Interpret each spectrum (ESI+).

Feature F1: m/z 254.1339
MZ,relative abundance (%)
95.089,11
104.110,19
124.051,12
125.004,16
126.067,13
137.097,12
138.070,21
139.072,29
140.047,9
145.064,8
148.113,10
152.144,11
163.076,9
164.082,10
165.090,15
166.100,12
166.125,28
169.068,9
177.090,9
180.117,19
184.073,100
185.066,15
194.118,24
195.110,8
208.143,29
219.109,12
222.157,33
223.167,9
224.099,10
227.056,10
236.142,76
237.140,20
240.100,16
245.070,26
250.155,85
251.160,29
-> Low-mass fragments fit 152.144 C10H18N+, 148.113 C10H14N+. Formula: undetermined. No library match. Elutes at 174 s.

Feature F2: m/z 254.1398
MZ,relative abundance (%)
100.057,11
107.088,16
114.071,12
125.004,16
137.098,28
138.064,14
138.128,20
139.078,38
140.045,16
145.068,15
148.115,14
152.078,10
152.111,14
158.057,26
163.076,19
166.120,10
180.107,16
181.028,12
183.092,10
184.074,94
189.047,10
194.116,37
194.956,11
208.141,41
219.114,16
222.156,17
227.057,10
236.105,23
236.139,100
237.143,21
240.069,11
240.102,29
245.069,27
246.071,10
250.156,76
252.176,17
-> Low-mass fragments fit 138.128 C9H16N+. Formula: undetermined. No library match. Elutes at 175 s.

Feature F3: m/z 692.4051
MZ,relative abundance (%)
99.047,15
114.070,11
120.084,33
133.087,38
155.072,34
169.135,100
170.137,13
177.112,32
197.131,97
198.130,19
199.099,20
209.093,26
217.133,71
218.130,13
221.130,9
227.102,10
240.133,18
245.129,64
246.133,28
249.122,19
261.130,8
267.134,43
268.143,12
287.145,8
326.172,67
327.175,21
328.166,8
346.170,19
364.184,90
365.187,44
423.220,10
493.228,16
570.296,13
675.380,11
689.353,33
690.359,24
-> Losses from the precursor: NH3 to 675.380. Low-mass fragments fit 169.135 C9H17N2O+. Formula: undetermined. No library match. Elutes at 201 s.

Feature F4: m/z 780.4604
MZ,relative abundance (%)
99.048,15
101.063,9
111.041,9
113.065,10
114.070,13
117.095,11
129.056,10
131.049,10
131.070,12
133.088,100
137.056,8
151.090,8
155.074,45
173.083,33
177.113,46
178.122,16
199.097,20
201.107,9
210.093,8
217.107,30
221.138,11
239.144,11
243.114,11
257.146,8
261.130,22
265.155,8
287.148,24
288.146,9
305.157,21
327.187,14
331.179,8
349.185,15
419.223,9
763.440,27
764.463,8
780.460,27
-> Losses from the precursor: NH3 to 763.440. Formula: undetermined. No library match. Elutes at 208 s.

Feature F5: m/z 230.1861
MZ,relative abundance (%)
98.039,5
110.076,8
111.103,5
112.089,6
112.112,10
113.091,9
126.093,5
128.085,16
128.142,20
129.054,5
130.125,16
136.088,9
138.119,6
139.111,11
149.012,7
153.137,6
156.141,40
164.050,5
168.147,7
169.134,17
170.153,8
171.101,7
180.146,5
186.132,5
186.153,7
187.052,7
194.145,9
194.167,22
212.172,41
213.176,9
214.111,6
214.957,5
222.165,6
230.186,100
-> Low-mass fragments fit 126.093 C7H12NO+, 112.112 C7H14N+. Formula: undetermined. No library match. Elutes at 210 s.

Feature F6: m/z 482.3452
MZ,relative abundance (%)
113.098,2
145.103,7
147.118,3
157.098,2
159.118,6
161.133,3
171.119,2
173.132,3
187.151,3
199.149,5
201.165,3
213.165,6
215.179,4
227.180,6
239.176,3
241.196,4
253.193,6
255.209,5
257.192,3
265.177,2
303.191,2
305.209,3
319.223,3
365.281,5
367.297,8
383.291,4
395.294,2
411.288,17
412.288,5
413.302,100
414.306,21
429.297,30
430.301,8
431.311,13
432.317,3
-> Tentative composition C27H48NO6+. Elutes at 308 s.

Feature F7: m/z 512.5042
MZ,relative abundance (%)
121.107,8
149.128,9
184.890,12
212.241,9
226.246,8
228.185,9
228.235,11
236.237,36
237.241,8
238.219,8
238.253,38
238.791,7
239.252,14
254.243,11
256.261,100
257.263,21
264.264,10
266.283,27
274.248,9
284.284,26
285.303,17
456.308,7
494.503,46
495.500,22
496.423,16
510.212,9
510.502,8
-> Ion formula C32H66NO3+; adduct and structure open. This scan alone may not settle the call. Elutes at 549 s.

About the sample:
Source given for the study: animalia
Acquired on: maXis
Preparation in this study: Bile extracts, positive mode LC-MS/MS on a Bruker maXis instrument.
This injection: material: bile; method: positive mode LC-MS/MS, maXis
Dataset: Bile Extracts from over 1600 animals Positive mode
